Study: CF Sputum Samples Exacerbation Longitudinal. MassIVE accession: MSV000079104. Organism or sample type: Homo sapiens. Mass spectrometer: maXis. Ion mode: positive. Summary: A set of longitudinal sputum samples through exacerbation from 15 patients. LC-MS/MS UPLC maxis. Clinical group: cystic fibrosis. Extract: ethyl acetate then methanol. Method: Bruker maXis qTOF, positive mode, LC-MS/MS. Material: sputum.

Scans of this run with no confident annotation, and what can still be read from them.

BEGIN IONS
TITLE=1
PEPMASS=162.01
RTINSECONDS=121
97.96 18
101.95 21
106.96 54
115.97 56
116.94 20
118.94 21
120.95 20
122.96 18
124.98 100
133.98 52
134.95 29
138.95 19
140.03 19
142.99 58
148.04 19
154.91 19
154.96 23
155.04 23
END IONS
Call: Likely inorganic or metal-containing ion.

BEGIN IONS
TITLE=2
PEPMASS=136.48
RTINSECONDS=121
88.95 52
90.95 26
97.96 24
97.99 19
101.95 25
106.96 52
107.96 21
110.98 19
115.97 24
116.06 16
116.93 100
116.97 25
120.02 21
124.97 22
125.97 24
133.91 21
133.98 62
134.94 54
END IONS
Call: Likely inorganic or metal-containing ion. A better scan would help confirm this.

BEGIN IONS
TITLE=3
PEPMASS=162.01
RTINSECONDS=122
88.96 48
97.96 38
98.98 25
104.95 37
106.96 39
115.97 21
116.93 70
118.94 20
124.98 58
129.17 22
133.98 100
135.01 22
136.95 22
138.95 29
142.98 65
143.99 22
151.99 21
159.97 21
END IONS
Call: Likely inorganic or metal-containing ion.

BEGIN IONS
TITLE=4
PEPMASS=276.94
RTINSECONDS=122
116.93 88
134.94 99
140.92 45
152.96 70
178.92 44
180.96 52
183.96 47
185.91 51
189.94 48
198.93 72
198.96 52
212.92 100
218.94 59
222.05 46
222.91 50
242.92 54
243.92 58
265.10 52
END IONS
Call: Likely inorganic or metal-containing ion.

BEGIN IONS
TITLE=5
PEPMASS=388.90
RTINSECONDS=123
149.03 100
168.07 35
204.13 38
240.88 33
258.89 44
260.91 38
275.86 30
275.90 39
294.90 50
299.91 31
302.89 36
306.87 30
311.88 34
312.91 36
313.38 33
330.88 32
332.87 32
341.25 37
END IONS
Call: Likely inorganic or metal-containing ion.

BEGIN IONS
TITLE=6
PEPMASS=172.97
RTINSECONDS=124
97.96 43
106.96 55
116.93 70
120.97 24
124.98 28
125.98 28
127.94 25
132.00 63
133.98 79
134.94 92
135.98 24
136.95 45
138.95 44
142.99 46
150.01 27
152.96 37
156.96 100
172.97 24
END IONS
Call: Likely inorganic or metal-containing ion.

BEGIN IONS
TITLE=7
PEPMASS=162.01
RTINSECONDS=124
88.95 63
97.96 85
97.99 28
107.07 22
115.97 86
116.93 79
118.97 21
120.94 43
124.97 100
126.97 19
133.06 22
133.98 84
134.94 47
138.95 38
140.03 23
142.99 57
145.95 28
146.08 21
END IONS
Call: Likely inorganic or metal-containing ion.

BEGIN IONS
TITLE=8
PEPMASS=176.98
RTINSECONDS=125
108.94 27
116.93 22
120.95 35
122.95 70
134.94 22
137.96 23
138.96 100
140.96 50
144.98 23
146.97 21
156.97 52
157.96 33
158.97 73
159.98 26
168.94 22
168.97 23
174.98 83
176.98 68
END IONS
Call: Likely inorganic or metal-containing ion.

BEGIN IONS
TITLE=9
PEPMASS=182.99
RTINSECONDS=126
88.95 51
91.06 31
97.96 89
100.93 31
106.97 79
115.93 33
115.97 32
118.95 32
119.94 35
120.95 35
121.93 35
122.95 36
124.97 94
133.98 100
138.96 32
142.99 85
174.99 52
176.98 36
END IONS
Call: Likely inorganic or metal-containing ion.

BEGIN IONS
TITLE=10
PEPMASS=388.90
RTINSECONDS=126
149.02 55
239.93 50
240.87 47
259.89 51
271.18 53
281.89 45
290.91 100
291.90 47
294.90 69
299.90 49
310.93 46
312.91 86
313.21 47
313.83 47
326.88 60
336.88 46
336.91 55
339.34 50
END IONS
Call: Likely inorganic or metal-containing ion.

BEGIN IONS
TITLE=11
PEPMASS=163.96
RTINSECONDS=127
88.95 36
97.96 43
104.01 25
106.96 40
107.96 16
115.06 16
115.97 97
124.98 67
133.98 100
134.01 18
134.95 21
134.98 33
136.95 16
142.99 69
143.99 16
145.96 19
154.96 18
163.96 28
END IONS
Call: Likely inorganic or metal-containing ion.

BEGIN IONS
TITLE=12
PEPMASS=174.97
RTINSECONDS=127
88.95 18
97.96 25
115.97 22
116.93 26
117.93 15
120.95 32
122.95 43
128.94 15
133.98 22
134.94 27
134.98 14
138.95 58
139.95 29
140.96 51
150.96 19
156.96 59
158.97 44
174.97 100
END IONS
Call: Likely inorganic or metal-containing ion.

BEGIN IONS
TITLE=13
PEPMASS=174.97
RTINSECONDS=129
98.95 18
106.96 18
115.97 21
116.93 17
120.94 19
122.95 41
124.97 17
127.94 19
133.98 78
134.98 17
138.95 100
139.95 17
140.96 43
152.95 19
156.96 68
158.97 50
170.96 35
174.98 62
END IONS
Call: Likely inorganic or metal-containing ion.

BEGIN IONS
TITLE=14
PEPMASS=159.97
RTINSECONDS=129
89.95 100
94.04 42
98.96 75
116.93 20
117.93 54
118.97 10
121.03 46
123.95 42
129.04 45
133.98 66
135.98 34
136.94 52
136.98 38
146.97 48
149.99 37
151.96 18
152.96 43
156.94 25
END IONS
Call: Likely inorganic or metal-containing ion.

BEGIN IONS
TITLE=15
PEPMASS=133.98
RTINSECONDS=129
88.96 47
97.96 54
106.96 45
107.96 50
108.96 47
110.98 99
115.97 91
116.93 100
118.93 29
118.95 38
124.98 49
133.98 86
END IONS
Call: Likely inorganic or metal-containing ion.

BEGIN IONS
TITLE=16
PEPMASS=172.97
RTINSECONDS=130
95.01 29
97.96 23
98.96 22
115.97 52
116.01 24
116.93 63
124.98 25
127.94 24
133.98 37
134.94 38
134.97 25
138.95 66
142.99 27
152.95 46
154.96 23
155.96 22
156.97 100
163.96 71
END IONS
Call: Likely inorganic or metal-containing ion.

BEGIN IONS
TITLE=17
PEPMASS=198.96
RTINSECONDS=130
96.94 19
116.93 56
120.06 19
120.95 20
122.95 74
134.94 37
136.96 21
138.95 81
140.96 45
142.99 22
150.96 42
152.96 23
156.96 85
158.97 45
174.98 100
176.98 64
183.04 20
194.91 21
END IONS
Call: Likely inorganic or metal-containing ion.

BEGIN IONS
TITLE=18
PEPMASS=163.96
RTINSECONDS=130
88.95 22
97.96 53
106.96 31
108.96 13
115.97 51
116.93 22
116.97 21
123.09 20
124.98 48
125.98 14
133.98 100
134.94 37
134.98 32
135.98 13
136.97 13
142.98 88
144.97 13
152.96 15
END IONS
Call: Likely inorganic or metal-containing ion.

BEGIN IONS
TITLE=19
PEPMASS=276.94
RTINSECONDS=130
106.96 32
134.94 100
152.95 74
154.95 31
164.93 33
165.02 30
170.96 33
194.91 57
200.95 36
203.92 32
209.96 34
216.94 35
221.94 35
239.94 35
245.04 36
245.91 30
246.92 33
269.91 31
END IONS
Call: Likely inorganic or metal-containing ion.

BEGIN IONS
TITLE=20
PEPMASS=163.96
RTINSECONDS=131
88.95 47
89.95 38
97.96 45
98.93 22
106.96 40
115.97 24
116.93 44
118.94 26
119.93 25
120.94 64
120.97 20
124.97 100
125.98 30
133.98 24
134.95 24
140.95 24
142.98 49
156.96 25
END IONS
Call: Likely inorganic or metal-containing ion.

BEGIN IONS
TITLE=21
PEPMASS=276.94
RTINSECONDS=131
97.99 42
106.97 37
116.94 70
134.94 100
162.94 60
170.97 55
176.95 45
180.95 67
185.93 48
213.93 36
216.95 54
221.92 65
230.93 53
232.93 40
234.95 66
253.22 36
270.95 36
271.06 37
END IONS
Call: Likely inorganic or metal-containing ion.

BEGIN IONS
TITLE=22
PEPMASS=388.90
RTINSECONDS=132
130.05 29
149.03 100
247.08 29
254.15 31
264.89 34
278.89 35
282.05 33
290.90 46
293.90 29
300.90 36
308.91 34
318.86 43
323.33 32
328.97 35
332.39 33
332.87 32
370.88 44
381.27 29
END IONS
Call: Likely inorganic or metal-containing ion.

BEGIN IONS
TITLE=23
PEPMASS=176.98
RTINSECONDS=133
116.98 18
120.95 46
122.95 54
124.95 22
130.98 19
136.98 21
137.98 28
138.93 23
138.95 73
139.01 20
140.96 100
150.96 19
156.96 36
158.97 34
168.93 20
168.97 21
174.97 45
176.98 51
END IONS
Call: Likely inorganic or metal-containing ion.

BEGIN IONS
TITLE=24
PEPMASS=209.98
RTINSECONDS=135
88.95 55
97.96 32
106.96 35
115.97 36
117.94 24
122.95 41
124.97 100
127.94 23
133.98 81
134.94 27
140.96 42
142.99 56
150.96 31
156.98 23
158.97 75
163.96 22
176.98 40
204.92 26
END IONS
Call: Likely inorganic or metal-containing ion.

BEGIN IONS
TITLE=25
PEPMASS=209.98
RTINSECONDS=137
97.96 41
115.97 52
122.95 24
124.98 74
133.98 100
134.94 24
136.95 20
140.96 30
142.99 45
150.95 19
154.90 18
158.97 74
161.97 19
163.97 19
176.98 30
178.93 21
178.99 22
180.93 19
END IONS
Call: Likely inorganic or metal-containing ion.
